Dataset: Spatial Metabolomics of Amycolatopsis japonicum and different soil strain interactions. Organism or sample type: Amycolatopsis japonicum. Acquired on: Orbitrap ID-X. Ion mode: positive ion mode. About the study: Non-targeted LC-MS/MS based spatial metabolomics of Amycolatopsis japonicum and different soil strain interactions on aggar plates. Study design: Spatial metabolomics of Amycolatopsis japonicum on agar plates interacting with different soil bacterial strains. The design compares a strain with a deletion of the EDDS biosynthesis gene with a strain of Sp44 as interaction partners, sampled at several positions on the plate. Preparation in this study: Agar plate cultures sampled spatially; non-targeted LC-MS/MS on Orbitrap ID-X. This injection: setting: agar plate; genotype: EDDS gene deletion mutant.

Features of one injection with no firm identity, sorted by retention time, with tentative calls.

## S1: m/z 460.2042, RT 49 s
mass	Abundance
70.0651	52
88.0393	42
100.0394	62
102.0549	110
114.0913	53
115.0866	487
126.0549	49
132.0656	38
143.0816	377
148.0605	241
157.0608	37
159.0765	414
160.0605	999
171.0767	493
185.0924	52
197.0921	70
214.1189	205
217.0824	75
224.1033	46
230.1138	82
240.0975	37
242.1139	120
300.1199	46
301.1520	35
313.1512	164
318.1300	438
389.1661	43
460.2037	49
Tentative composition C18H30N5O9+. Another ion of the same compound would help confirm this. Estimated probability 0.78.
Peak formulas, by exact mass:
70.0651: C4H8N+
88.0393: C3H6NO2+
100.0394: C4H6NO2+
102.0549: C4H8NO2+
114.0913: C6H12NO+
115.0866: C5H11N2O+
126.0549: C6H8NO2+
143.0816: C6H11N2O2+
148.0605: C5H10NO4+
159.0765: C6H11N2O3+
160.0605: C6H10NO4+
171.0767: C7H11N2O3+
185.0924: C8H13N2O3+
197.0921: C9H13N2O3+
214.1189: C9H16N3O3+
217.0824: C8H13N2O5+
224.1033: C10H14N3O3+
230.1138: C9H16N3O4+
242.1139: C10H16N3O4+
318.1300: C12H20N3O7+
389.1661: C15H25N4O8+ (loss of C3H5NO)
460.2037: precursor

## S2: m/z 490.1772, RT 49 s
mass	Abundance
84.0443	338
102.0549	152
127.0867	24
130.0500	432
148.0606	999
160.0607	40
Likely magnesium adduct ion: MgC17H30N4O11+. Estimated probability 0.56.

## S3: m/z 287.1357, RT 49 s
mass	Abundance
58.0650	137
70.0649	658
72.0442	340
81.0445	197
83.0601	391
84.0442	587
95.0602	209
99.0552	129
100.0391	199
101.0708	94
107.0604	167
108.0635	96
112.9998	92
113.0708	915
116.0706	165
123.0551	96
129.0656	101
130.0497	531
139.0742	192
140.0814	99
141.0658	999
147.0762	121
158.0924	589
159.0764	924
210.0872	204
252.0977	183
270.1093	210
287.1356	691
Ion C11H19N4O5+, likely [M+H]+ of C11H18N4O5; structure open. Class: Carboxylic acids and derivatives. Estimated probability 0.88.
Peak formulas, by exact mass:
58.0650: C3H8N+
70.0649: C4H8N+
72.0442: C3H6NO+
81.0445: C4H5N2+
83.0601: C4H7N2+
84.0442: C4H6NO+
95.0602: C5H7N2+
99.0552: C4H7N2O+
100.0391: C4H6NO2+
101.0708: C4H9N2O+
107.0604: C6H7N2+
113.0708: C5H9N2O+
116.0706: C5H10NO2+
123.0551: C6H7N2O+
129.0656: C5H9N2O2+
130.0497: C5H8NO3+
139.0742: C6H9N3O+•
140.0814: C6H10N3O+
141.0658: C6H9N2O2+
147.0762: C5H11N2O3+
158.0924: C6H12N3O2+
159.0764: C6H11N2O3+
210.0872: C9H12N3O3+ (loss of C2H7NO2)
252.0977: C11H14N3O4+ (loss of H2O + NH3)
287.1356: precursor

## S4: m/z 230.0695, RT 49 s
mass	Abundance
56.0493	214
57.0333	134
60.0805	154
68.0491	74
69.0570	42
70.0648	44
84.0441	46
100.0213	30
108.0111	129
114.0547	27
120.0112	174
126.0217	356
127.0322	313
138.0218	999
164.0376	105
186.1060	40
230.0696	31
[M+H]+ of C6H15NO6S; a weak lead is TES, O=S(=O)(O)CCNC(CO)(CO)CO or something close to it. Class: Organic sulfonic acids and derivatives. Estimated probability 0.52.
Candidates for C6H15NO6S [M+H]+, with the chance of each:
TES, O=S(=O)(O)CCNC(CO)(CO)CO (41%)
not listed (59%)
Peak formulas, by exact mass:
56.0493: C3H6N+
57.0333: C3H5O+
60.0805: C3H10N+
68.0491: C4H6N+
70.0648: C4H8N+
84.0441: C4H6NO+
108.0111: C2H6NO2S+
120.0112: C3H6NO2S+
126.0217: C2H8NO3S+
138.0218: C3H8NO3S+ (loss of C3H8O3)
164.0376: C5H10NO3S+ (loss of CH6O3)
230.0696: precursor

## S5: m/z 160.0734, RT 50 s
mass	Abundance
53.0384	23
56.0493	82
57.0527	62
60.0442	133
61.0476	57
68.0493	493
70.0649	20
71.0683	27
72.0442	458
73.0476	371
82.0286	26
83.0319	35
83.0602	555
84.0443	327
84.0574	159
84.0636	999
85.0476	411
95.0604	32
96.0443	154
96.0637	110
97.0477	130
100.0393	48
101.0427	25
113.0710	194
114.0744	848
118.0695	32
Composition C8H11NNaO+; not identified further. Another ion of the same compound would help confirm this. Much of the strong signal is not assigned to this ion.

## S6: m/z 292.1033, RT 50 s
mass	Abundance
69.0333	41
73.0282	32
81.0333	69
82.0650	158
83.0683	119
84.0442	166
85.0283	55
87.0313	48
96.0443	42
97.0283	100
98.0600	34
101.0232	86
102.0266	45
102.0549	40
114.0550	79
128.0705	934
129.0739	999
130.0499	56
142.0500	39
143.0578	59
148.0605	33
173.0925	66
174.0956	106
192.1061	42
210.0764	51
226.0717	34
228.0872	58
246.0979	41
Tentative composition C11H18NO8+. Another ion of the same compound would help confirm this. Estimated probability 0.90.
Peak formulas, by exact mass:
69.0333: C4H5O+
81.0333: C5H5O+
82.0650: C5H8N+
84.0442: C4H6NO+
85.0283: C4H5O2+
96.0443: C5H6NO+
97.0283: C5H5O2+
101.0232: C4H5O3+
114.0550: C5H8NO2+
128.0705: C6H10NO2+
130.0499: C5H8NO3+
210.0764: C10H12NO4+ (loss of CH6O4)
228.0872: C10H14NO5+ (loss of CH2O2 + H2O)

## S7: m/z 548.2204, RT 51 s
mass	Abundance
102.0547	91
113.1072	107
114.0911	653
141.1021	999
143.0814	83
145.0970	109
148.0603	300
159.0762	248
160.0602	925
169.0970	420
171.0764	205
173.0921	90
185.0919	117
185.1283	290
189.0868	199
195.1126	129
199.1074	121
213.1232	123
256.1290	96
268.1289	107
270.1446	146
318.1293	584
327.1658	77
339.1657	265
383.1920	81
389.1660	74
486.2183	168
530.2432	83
Ion C21H34N5O12+, likely [M+H]+ of C21H33N5O12; structure open. Estimated probability 0.77.
Peak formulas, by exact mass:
102.0547: C4H8NO2+
113.1072: C6H13N2+
114.0911: C6H12NO+
141.1021: C7H13N2O+
143.0814: C6H11N2O2+
145.0970: C6H13N2O2+
148.0603: C5H10NO4+
159.0762: C6H11N2O3+
160.0602: C6H10NO4+
169.0970: C8H13N2O2+
171.0764: C7H11N2O3+
173.0921: C7H13N2O3+
185.0919: C8H13N2O3+
185.1283: C9H17N2O2+
189.0868: C7H13N2O4+
195.1126: C10H15N2O2+
199.1074: C9H15N2O3+
213.1232: C10H17N2O3+
256.1290: C11H18N3O4+
268.1289: C12H18N3O4+
270.1446: C12H20N3O4+
318.1293: C12H20N3O7+
327.1658: C14H23N4O5+
339.1657: C15H23N4O5+
383.1920: C17H27N4O6+
486.2183: C20H32N5O9+ (loss of CH2O3)

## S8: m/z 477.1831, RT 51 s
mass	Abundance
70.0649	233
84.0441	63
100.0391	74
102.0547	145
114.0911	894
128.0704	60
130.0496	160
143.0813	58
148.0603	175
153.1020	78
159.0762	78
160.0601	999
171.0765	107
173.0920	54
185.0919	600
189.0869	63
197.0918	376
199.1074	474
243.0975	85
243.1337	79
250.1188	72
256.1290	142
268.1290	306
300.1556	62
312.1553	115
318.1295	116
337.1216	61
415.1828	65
Ion C18H29N4O11+, likely [M+H]+ of C18H28N4O11; structure open. This scan alone may not settle the call. Estimated probability 0.72.
Peak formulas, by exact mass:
70.0649: C4H8N+
84.0441: C4H6NO+
100.0391: C4H6NO2+
102.0547: C4H8NO2+
114.0911: C6H12NO+
128.0704: C6H10NO2+
130.0496: C5H8NO3+
143.0813: C6H11N2O2+
148.0603: C5H10NO4+
153.1020: C8H13N2O+
159.0762: C6H11N2O3+
160.0601: C6H10NO4+
171.0765: C7H11N2O3+
173.0920: C7H13N2O3+
185.0919: C8H13N2O3+
189.0869: C7H13N2O4+
197.0918: C9H13N2O3+
199.1074: C9H15N2O3+
243.0975: C10H15N2O5+
243.1337: C11H19N2O4+
250.1188: C12H16N3O3+
256.1290: C11H18N3O4+
268.1290: C12H18N3O4+
300.1556: C13H22N3O5+
312.1553: C14H22N3O5+
318.1295: C12H20N3O7+
415.1828: C17H27N4O8+ (loss of CH2O3)

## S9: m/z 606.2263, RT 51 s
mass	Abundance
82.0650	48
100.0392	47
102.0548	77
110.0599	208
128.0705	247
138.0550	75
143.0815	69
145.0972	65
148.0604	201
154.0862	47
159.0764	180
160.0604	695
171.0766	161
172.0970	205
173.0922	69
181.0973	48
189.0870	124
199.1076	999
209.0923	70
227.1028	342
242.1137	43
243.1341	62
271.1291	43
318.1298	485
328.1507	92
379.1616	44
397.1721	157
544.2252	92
By mass alone: 173.0922 C7H13N2O3+, 172.0970 C8H14NO3+, 171.0766 C7H11N2O3+, 160.0604 C6H10NO4+, 159.0764 C6H11N2O3+, 148.0604 C5H10NO4+, 145.0972 C6H13N2O2+, 143.0815 C6H11N2O2+, 138.0550 C7H8NO2+, 128.0705 C6H10NO2+, 110.0599 C6H8NO+, 102.0548 C4H8NO2+.

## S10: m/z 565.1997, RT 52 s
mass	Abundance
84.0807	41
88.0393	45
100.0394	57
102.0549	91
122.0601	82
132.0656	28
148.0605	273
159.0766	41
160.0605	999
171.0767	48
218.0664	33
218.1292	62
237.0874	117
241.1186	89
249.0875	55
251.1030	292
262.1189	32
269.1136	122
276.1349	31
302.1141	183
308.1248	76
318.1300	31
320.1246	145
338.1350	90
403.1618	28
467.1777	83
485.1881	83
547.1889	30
Tentative composition C21H33N4O14+. Estimated probability 0.56.
Peak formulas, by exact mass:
84.0807: C5H10N+
88.0393: C3H6NO2+
100.0394: C4H6NO2+
102.0549: C4H8NO2+
122.0601: C7H8NO+
148.0605: C5H10NO4+
159.0766: C6H11N2O3+
160.0605: C6H10NO4+
171.0767: C7H11N2O3+
218.1292: C12H16N3O+
237.0874: C11H13N2O4+
241.1186: C11H17N2O4+
249.0875: C12H13N2O4+
251.1030: C12H15N2O4+
269.1136: C12H17N2O5+
320.1246: C15H18N3O5+
338.1350: C15H20N3O6+
467.1777: C20H27N4O9+ (loss of CH6O5)
485.1881: C20H29N4O10+ (loss of CH4O4)

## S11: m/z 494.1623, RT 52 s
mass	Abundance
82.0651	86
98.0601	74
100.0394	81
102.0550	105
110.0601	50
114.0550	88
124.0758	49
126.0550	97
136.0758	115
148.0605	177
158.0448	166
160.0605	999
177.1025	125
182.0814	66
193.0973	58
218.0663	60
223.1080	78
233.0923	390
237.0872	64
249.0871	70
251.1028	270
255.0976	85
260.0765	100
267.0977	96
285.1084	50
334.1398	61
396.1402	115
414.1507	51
Tentative composition C18H28N3O13+. Estimated probability 0.59.
Peak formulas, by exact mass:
82.0651: C5H8N+
98.0601: C5H8NO+
100.0394: C4H6NO2+
102.0550: C4H8NO2+
110.0601: C6H8NO+
114.0550: C5H8NO2+
124.0758: C7H10NO+
126.0550: C6H8NO2+
136.0758: C8H10NO+
148.0605: C5H10NO4+
158.0448: C6H8NO4+
160.0605: C6H10NO4+
177.1025: C10H13N2O+
182.0814: C9H12NO3+
193.0973: C10H13N2O2+
218.0663: C8H12NO6+
223.1080: C11H15N2O3+
233.0923: C12H13N2O3+
237.0872: C11H13N2O4+
249.0871: C12H13N2O4+
251.1028: C12H15N2O4+
255.0976: C11H15N2O5+
260.0765: C10H14NO7+
267.0977: C12H15N2O5+
285.1084: C12H17N2O6+
334.1398: C16H20N3O5+
396.1402: C17H22N3O8+ (loss of CH6O5)
414.1507: C17H24N3O9+ (loss of CH4O4)

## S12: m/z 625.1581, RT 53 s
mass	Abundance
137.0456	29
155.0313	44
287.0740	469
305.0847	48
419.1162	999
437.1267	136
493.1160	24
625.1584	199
Ion C22H34NaO19+, likely [M+Na]+ of C22H34O19; structure open. Class: Organooxygen compounds. Estimated probability 0.82.
Candidates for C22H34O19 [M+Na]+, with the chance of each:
Ribocitrin, O=C(O)CCC(CC(=O)O)(OC1OC(CO)C(OC2OC(CO)C(O)C2OC2OC(CO)C(O)C2O)C1O)C(=O)O (46%)
O=C(O)CCC(CC(=O)O)(OC1OC(CO)C(OC2OC(CO)C(O)C2O)C1OC1OC(CO)C(O)C1O)C(=O)O (18%)
not listed (36%)
Peak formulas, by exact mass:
155.0313: C5H8NaO4+
287.0740: C10H16NaO8+
305.0847: C10H18NaO9+
419.1162: C15H24NaO12+
437.1267: C15H26NaO13+
625.1584: precursor

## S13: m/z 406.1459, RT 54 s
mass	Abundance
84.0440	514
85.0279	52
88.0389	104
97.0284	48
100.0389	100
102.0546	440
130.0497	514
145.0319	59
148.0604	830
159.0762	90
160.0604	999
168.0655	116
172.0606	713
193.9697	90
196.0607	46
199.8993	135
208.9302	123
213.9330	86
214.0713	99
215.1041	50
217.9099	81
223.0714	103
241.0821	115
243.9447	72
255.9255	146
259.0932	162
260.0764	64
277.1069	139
Ion C15H24N3O10+, likely [M+H]+ of C15H23N3O10; structure open. Class: Carboxylic acids and derivatives. Estimated probability 0.76.
Peak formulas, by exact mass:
84.0440: C4H6NO+
85.0279: C4H5O2+
88.0389: C3H6NO2+
97.0284: C5H5O2+
100.0389: C4H6NO2+
102.0546: C4H8NO2+
130.0497: C5H8NO3+
148.0604: C5H10NO4+
159.0762: C6H11N2O3+
160.0604: C6H10NO4+
168.0655: C8H10NO3+
172.0606: C7H10NO4+
196.0607: C9H10NO4+
214.0713: C9H12NO5+
223.0714: C10H11N2O4+
241.0821: C10H13N2O5+
260.0764: C10H14NO7+

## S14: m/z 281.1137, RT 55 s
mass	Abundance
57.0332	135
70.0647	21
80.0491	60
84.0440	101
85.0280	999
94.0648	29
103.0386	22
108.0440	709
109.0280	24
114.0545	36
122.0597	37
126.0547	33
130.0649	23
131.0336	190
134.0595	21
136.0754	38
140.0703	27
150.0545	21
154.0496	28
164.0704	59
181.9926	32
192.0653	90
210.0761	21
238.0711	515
Tentative composition C13H17N2O5+. Estimated probability 0.63.
Peak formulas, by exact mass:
57.0332: C3H5O+
80.0491: C5H6N+
84.0440: C4H6NO+
85.0280: C4H5O2+
108.0440: C6H6NO+
131.0336: C5H7O4+
164.0704: C9H10NO2+
192.0653: C10H10NO3+ (loss of C3H7NO2)
238.0711: C11H12NO5+ (loss of C2H5N)

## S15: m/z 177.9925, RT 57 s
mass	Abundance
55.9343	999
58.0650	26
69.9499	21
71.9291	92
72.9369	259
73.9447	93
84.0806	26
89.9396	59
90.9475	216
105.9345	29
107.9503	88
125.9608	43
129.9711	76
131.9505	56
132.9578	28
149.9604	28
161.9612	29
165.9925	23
Likely inorganic or metal-containing ion. Estimated probability 0.80.

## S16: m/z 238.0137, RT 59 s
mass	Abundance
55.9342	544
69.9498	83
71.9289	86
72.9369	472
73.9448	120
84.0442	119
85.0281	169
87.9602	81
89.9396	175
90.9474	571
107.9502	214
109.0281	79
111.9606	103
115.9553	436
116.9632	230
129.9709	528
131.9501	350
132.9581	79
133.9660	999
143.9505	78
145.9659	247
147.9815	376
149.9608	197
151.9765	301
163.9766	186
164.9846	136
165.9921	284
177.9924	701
Likely inorganic or metal-containing ion. Estimated probability 0.80.

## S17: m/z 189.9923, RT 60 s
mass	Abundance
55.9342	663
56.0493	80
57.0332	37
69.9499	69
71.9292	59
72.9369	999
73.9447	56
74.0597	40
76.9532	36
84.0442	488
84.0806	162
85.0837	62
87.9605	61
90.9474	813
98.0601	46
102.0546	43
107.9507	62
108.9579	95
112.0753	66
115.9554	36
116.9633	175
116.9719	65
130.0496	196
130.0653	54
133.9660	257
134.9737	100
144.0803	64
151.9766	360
Likely inorganic or metal-containing ion. Estimated probability 0.80.

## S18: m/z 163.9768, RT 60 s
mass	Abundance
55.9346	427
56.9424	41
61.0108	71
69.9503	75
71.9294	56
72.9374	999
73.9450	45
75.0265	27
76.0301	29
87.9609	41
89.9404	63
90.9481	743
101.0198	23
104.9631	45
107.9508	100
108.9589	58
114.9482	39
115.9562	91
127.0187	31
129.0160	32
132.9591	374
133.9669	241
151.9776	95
Likely inorganic or metal-containing ion. Estimated probability 0.80.

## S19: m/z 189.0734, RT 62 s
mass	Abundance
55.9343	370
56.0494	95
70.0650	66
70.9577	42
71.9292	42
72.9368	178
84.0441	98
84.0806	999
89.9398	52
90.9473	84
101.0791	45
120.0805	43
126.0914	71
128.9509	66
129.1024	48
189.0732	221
By mass alone: 84.0806 C5H10N+, 84.0441 C4H6NO+, 70.0650 C4H8N+, 56.0494 C3H6N+. Possible markers: 84.0806 (lysine or pipecolate immonium).
